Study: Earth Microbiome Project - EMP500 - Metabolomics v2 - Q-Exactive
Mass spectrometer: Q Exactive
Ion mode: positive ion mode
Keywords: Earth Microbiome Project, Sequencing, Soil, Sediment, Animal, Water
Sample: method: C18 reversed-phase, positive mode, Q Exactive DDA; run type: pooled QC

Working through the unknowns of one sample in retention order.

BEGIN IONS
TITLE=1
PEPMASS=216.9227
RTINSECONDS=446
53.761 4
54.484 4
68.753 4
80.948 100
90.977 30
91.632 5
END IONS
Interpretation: Probably not a sample metabolite as such: salt cluster ion, C2H2O4ClNa4+. Confidence 0.97.

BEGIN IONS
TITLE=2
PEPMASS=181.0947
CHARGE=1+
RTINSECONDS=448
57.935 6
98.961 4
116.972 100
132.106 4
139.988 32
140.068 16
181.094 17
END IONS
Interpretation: Tentative composition C7H14N2NaO2+. Some main peaks are unassigned, so the spectrum may be mixed.

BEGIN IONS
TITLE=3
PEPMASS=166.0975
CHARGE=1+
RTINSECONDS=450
84.960 50
102.970 10
115.964 25
116.972 15
120.981 8
124.087 100 C6H10N3+ (loss of C2H2O)
142.967 9
145.120 6
166.097 26 precursor
END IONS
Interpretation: C8H12N3O+; most likely C8H11N3O as [M+H]+. No structure assigned. Confidence 0.73.
Structure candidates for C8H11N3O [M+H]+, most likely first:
  N-(4,6-dimethylpyrimidin-2-yl)acetamide, CC(=O)Nc1nc(C)cc(C)n1 (0.13)
  other (0.87)

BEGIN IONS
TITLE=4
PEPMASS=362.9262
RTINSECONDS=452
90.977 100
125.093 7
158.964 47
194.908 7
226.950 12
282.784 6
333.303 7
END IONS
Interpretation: Probably not a sample metabolite as such: salt cluster ion, C5H5O10Na6+. Confidence 0.94.

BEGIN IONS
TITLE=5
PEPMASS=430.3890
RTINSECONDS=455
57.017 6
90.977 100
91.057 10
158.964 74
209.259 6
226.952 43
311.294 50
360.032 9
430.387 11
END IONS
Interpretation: Composition C25H52NO4+; not identified further. A better scan would help confirm this. Some main peaks are unassigned, so the spectrum may be mixed.

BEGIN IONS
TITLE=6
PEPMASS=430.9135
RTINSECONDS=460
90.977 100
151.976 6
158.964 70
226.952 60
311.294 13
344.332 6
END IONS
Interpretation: Probably not a sample metabolite as such: salt cluster ion, C6H6O12Na7+. Confidence 0.84.

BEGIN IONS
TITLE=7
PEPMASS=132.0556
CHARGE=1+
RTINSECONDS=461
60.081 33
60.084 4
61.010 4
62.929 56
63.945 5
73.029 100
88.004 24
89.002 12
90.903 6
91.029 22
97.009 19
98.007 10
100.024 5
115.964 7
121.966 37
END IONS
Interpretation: No confident match or formula.

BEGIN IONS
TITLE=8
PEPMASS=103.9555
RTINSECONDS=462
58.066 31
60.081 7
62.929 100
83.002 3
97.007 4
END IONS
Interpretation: No confident match or formula.
